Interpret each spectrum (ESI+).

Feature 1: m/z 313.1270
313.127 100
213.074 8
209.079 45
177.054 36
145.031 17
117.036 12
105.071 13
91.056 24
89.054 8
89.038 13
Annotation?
Tentative composition C13H22NaO7+. Estimated probability 0.66. Elutes at 3.6 min.
Assigned peaks: 313.127 = C13H22NaO7+ (precursor) | 213.074 = C8H14NaO5+ | 209.079 = C9H14NaO4+ | 117.036 = C8H5O+ | 105.071 = C8H9+ | 91.056 = C7H7+ | 89.038 = C7H5+
Chance of each structure for C13H22O7 [M+Na]+: COC(=O)CC(C)OC(=O)CC(C)OC(=O)CC(C)O (45%) | none of these (55%)

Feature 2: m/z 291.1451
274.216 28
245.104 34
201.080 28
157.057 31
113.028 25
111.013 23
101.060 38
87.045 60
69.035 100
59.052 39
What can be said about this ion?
Tentatively COC(=O)CC(C)OC(=O)CC(C)OC(=O)CC(C)O or a related isomer (C13H22O7, [M+H]+). Estimated probability 0.51. Elutes at 3.6 min.
Assigned peaks: 245.104 = C11H17O6+ (C2H6O lost) | 101.060 = C5H9O2+ | 87.045 = C4H7O2+ | 69.035 = C4H5O+
Chance of each structure for C13H22O7 [M+H]+: COC(=O)CC(C)OC(=O)CC(C)OC(=O)CC(C)O (34%) | none of these (66%)

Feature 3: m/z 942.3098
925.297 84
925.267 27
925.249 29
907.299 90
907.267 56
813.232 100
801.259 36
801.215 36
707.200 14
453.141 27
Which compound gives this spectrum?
Composition C56H48NO13+; not identified further. Class: 2-arylbenzofuran flavonoids. This scan alone may not settle the call. Estimated probability 0.91. Elutes at 3.6 min.
Assigned peaks: 925.297 = C56H45O13+ (NH3 lost) | 813.232 = C50H37O11+ | 453.141 = C21H25O11+

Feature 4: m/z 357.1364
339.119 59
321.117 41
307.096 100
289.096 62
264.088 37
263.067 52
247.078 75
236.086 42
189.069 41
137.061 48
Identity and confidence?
Tentative composition C20H21O6+. This scan alone may not settle the call. Elutes at 3.7 min.

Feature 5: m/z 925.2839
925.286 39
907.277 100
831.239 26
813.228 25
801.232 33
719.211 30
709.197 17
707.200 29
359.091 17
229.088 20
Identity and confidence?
Ion C56H45O13+, likely [M+H]+ of C56H44O13; structure open. Estimated probability 0.75. Elutes at 3.7 min.
Assigned peaks: 925.286 = C56H45O13+ (precursor) | 907.277 = C56H43O12+ (H2O lost) | 831.239 = C50H39O12+ (C6H6O lost) | 813.228 = C50H37O11+ | 801.232 = C49H37O11+ | 709.197 = C39H33O13+ | 359.091 = C22H15O5+ | 229.088 = C14H13O3+
Chance of each structure for C56H44O13 [M+H]+: Kobophenol A, Oc1ccc(C2Oc3cc(O)cc(C4c5c(cc(O)cc5C5C(c6ccc(O)cc6)OC(c6ccc(O)cc6)C5c5cc(O)cc(O)c5)OC4c4ccc(O)cc4)c3C2c2cc(O)cc(O)c2)cc1 (38%) | Oc1ccc(C2Oc3cc(O)cc(C4C(c5ccc(O)cc5)OC(c5ccc(O)cc5)C4c4cc(O)cc5c4C(c4cc(O)cc(O)c4)C(c4ccc(O)cc4)O5)c3C2c2cc(O)cc(O)c2)cc1 (7%) | none of these (55%)

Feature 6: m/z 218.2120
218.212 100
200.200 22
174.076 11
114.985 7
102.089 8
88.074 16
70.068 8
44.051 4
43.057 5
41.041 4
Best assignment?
Composition C12H28NO2+; not identified further. Elutes at 3.7 min.

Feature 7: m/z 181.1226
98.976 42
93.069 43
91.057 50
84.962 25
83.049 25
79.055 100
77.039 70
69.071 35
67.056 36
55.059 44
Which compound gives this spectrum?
Ion C11H17O2+, likely [M+H]+ of C11H16O2; structure open. Estimated probability 0.77. Elutes at 3.7 min.
Assigned peaks: 93.069 = C7H9+ (C4H8O2 lost) | 83.049 = C5H7O+ (C6H10O lost) | 79.055 = C6H7+ | 77.039 = C6H5+ | 69.071 = C5H9+ | 67.056 = C5H7+

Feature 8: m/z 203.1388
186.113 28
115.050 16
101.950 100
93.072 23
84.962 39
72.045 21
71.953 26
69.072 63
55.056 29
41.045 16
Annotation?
Tentative composition C9H19N2O3+. This spectrum alone may not be enough to confirm it. Estimated probability 0.68. Elutes at 3.7 min.
Assigned peaks: 186.113 = C9H16NO3+ (NH3 lost) | 115.050 = C4H7N2O2+ (C5H12O lost) | 93.072 = C7H9+ | 72.045 = C3H6NO+ | 69.072 = C5H9+ | 55.056 = C4H7+

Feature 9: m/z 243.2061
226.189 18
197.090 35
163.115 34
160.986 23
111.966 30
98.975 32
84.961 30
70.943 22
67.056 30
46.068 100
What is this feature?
Fragments with one fitting formula: 67.056 C5H7+. Formula: undetermined. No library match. Elutes at 3.7 min.

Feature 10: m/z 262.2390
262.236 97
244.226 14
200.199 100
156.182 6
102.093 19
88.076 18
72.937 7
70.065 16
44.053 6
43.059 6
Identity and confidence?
Tentatively 2-[2-(2-hydroxyethoxy)ethyl-octylamino]ethanol, CCCCCCCCN(CCO)CCOCCO (C14H31NO3, [M+H]+). Estimated probability 0.68. Elutes at 3.8 min.
Assigned peaks: 262.236 = C14H32NO3+ (precursor) | 244.226 = C14H30NO2+ (H2O lost) | 200.199 = C12H26NO+ (C2H6O2 lost) | 102.093 = C5H12NO+ | 88.076 = C4H10NO+ | 70.065 = C4H8N+
Chance of each structure for C14H31NO3 [M+H]+: 2-[2-(2-hydroxyethoxy)ethyl-octylamino]ethanol, CCCCCCCCN(CCO)CCOCCO (68%) | none of these (32%)

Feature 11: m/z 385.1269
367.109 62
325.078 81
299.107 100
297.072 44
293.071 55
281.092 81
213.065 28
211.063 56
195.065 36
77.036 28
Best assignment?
Tentative composition C21H21O7+. This scan alone may not settle the call. Elutes at 3.8 min.

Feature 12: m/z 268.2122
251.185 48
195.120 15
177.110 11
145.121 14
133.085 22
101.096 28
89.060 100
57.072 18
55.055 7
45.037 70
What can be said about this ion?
Likely Tetraethyleneglycol monobutyl ether, CCCCOCCOCCOCCOCCO (C12H26O5, [M+NH4]+). Class: Organooxygen compounds. Estimated probability 0.88. Elutes at 3.8 min.
Assigned peaks: 251.185 = C12H27O5+ (NH3 lost) | 145.121 = C8H17O2+ from *CCOCCOCCCC | 133.085 = C6H13O3+ from *CCOCCOCCO | 101.096 = C6H13O+ from *CCOCCCC | 89.060 = C4H9O2+ from *CCOCCO | 55.055 = C4H7+
Chance of each structure for C12H26O5 [M+NH4]+: Tetraethyleneglycol monobutyl ether, CCCCOCCOCCOCCOCCO (88%) | none of these (12%)

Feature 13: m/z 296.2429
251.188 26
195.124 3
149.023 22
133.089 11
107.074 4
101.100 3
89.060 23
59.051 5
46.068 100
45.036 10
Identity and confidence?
Neutral losses: C2H7N to 251.188. Fragments with one fitting formula: 89.060 C4H9O2+. Formula: undetermined. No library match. Elutes at 3.8 min.

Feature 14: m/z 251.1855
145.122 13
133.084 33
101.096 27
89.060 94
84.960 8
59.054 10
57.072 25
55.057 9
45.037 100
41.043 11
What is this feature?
Composition C12H27O5+; not identified further. Some main peaks are unassigned, so the spectrum may be mixed. Elutes at 3.8 min.

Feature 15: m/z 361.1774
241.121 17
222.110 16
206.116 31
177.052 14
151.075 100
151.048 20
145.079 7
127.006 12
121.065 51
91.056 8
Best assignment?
Tentative composition C19H25N2O5+. This scan alone may not settle the call. Estimated probability 0.70. Elutes at 3.8 min.
Assigned peaks: 177.052 = C5H9N2O5+ | 151.075 = C9H11O2+ | 121.065 = C8H9O+ | 91.056 = C7H7+

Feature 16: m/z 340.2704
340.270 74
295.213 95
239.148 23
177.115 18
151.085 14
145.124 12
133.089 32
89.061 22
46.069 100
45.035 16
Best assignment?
Neutral losses: C2H7N to 295.213. Fragments with one fitting formula: 89.061 C4H9O2+, 45.035 C2H5O+. Formula: undetermined. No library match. Elutes at 3.8 min.

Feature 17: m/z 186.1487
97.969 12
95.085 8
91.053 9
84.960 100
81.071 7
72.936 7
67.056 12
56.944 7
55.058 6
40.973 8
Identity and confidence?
Tentative composition C10H20NO2+. This ion alone may not settle the call. Some main peaks are unassigned, so the spectrum may be mixed. Elutes at 3.8 min.

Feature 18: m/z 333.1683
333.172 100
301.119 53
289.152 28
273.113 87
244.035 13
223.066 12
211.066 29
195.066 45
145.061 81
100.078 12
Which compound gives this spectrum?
Tentative composition C14H30KO6+. This ion alone may not settle the call. Elutes at 3.8 min.

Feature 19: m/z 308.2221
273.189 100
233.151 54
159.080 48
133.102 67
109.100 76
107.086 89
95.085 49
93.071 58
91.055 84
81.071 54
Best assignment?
Tentative composition C18H30NO3+. Estimated probability 0.61. Elutes at 3.8 min.
Assigned peaks: 273.189 = C18H25O2+ (H2O + NH3 lost) | 159.080 = C11H11O+ | 133.102 = C10H13+ | 109.100 = C8H13+ | 107.086 = C8H11+ | 95.085 = C7H11+ | 93.071 = C7H9+ | 91.055 = C7H7+ | 81.071 = C6H9+

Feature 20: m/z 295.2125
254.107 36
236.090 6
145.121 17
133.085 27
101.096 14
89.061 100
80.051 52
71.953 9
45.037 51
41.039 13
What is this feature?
Tentatively 2-[2-[2-[2-(2-butoxyethoxy)ethoxy]ethoxy]ethoxy]ethanol, CCCCOCCOCCOCCOCCOCCO (C14H30O6, [M+H]+). Elutes at 3.9 min.

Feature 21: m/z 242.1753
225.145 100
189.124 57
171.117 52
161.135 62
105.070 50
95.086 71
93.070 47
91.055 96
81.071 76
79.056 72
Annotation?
Composition C13H24NO3+; not identified further. Estimated probability 0.95. Elutes at 3.9 min.
Assigned peaks: 171.117 = C13H15+ (H9NO3 lost) | 161.135 = C12H17+ (CH7NO3 lost) | 105.070 = C8H9+ | 95.086 = C7H11+ | 93.070 = C7H9+ | 91.055 = C7H7+ | 81.071 = C6H9+ | 79.056 = C6H7+

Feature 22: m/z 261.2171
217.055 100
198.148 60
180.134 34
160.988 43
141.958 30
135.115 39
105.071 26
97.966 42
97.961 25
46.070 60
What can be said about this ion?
Formula: undetermined. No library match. Elutes at 3.9 min.

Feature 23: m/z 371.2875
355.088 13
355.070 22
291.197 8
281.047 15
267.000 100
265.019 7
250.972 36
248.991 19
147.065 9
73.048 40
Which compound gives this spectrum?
Likely siloxane background ion. Estimated probability 0.95. Elutes at 3.9 min.

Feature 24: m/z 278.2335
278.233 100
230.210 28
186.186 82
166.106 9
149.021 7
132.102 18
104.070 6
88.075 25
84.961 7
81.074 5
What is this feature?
Ion C14H32NO4+, likely [M+H]+ of C14H31NO4; structure open. Estimated probability 0.88. Elutes at 3.9 min.
Assigned peaks: 278.233 = C14H32NO4+ (precursor) | 230.210 = C13H28NO2+ (CH4O2 lost) | 186.186 = C11H24NO+ (C3H8O3 lost) | 132.102 = C6H14NO2+ | 104.070 = C4H10NO2+ | 88.075 = C4H10NO+
Chance of each structure for C14H31NO4 [M+H]+: CCCCCCCC[N+]([O-])(CCO)CCOCCO (in silico) (18%) | 3-[2,3-dihydroxypropyl(octyl)amino]propane-1,2-diol, CCCCCCCCN(CC(O)CO)CC(O)CO (4%) | none of these (78%)

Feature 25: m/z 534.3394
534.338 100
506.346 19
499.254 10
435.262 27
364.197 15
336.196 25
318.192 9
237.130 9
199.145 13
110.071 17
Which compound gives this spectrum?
Ion C26H44N7O5+, likely [M+H]+ of C26H43N7O5; structure open. This scan alone may not settle the call. Estimated probability 0.82. Elutes at 3.9 min.
Assigned peaks: 534.338 = C26H44N7O5+ (precursor) | 506.346 = C25H44N7O4+ (CO lost) | 435.262 = C22H35N4O5+ (C4H9N3 lost) | 364.197 = C17H26N5O4+ | 336.196 = C17H26N3O4+ | 199.145 = C10H19N2O2+ | 110.071 = C5H8N3+
Chance of each structure for C26H43N7O5 [M+H]+: CC(C)C1NC(=O)C(Cc2cnc[nH]2)NC(=O)C(C(C)C)NC(=O)C(C(C)C)NC(=O)C(C(C)C)NC1=O (in silico) (18%) | none of these (82%)

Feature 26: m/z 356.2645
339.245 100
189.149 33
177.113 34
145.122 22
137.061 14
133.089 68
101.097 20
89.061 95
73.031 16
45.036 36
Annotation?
Composition C16H38NO7+; not identified further. Class: Organooxygen compounds. Estimated probability 0.99. Elutes at 3.9 min.
Assigned peaks: 189.149 = C10H21O3+ | 177.113 = C8H17O4+ | 145.122 = C8H17O2+ | 137.061 = C8H9O2+ | 101.097 = C6H13O+ | 89.061 = C4H9O2+

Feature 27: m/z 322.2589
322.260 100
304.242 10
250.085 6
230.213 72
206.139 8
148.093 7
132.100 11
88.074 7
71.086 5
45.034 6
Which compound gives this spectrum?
Fragments with one fitting formula: 88.074 C4H10NO+, 71.086 C5H11+, 45.034 C2H5O+. Candidate ion formulas, none certain: C16H36NO5+ 0.35. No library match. Elutes at 4.0 min.

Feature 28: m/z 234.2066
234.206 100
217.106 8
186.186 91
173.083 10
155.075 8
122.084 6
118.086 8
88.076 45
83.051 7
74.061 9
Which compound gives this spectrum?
Ion C12H28NO3+, likely [M+H]+ of C12H27NO3; structure open. Estimated probability 0.87. Elutes at 4.0 min.
Assigned peaks: 234.206 = C12H28NO3+ (precursor) | 186.186 = C11H24NO+ (CH4O2 lost) | 118.086 = C5H12NO2+ | 88.076 = C4H10NO+ | 83.051 = C5H7O+ | 74.061 = C3H8NO+
Chance of each structure for C12H27NO3 [M+H]+: N,N-bis(2-hydroxyethyl)octan-1-amine oxide, CCCCCCCC[N+]([O-])(CCO)CCO (48%) | none of these (52%)

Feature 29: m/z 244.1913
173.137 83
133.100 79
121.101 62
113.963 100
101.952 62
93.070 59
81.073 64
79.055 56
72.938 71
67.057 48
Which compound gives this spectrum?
Composition C13H26NO3+; not identified further. This scan alone may not settle the call. Some main peaks are unassigned, so the spectrum may be mixed. Elutes at 4.0 min.

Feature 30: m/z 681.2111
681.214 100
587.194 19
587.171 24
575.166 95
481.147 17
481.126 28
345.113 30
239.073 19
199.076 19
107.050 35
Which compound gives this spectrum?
Ion C42H33O9+, likely [M+H]+ of C42H32O9; structure open. Class: 2-arylbenzofuran flavonoids. Estimated probability 0.96. Elutes at 4.0 min.
Assigned peaks: 681.214 = C42H33O9+ (precursor) | 587.194 = C40H27O5+ (C2H6O4 lost) | 587.171 = C36H27O8+ (C6H6O lost) | 575.166 = C35H27O8+ | 481.126 = C29H21O7+ | 345.113 = C22H17O4+ | 239.073 = C15H11O3+ | 199.076 = C13H11O2+ | 107.050 = C7H7O+
Chance of each structure for C42H32O9 [M+H]+: Oc1ccc(C2Oc3cc(O)cc4c3C2c2cc(O)cc(O)c2C(c2ccc(O)cc2)C2c3cc(O)cc(O)c3C4C2c2ccc(O)cc2)cc1 (7%) | Canaliculatol, Oc1ccc(C2Oc3cc(O)cc4c3C2c2cc(O)cc(O)c2C(c2ccc(O)cc2)C2c3cc(O)cc(O)c3C(c3ccc(O)cc3)C42)cc1 (7%) | Miyabenol C, Oc1ccc(C=Cc2cc(O)cc3c2C(c2cc(O)cc4c2C(c2cc(O)cc(O)c2)C(c2ccc(O)cc2)O4)C(c2ccc(O)cc2)O3)cc1 (6%) | Vaticanol E, Oc1ccc(C2Oc3cc(O)c4c5c3C2c2cc(O)cc(O)c2C(c2ccc(O)cc2)C5C(c2ccc(O)cc2)C4c2cc(O)cc(O)c2)cc1 (3%) | none of these (77%)

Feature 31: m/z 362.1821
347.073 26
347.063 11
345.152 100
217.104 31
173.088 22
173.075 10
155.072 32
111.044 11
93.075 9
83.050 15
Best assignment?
Ion C16H28NO8+, likely [M+NH4]+ of C16H24O8; structure open. This scan alone may not settle the call. Estimated probability 0.92. Elutes at 4.0 min.
Assigned peaks: 345.152 = C16H25O8+ (NH3 lost) | 155.072 = C8H11O3+ | 111.044 = C6H7O2+ | 83.050 = C5H7O+
Chance of each structure for C16H24O8 [M+NH4]+: 1,4,11,14-tetraoxacycloicosane-5,10,15,20-tetrone, O=C1CCCCC(=O)OCCOC(=O)CCCCC(=O)OCCO1 (48%) | 1,6,11,16-tetraoxacycloicosane-2,5,12,15-tetrone, O=C1CCC(=O)OCCCCOC(=O)CCC(=O)OCCCCO1 (3%) | none of these (49%)

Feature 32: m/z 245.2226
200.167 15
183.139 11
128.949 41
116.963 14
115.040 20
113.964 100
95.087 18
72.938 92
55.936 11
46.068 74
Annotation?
Neutral losses: C2H7N to 200.167. Fragments with one fitting formula: 95.087 C7H11+. Formula: undetermined. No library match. Elutes at 4.0 min.

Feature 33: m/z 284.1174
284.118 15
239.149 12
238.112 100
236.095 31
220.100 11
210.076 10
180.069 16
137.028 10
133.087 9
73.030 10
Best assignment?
Neutral losses: CH2O2 to 238.112. Fragments with one fitting formula: 73.030 C3H5O2+. Formula: undetermined. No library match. Elutes at 4.1 min.

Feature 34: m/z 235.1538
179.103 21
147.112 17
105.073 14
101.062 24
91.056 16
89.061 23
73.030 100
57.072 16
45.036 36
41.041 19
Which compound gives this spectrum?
Composition C11H23O5+; not identified further. This scan alone may not settle the call. Some main peaks are unassigned, so the spectrum may be mixed. Elutes at 4.1 min.

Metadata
Instrument: TripleTOF 5600
Method: positive mode, TripleTOF 5600
Run type: pooled QC
Study: Nitrogen deposition soil samples
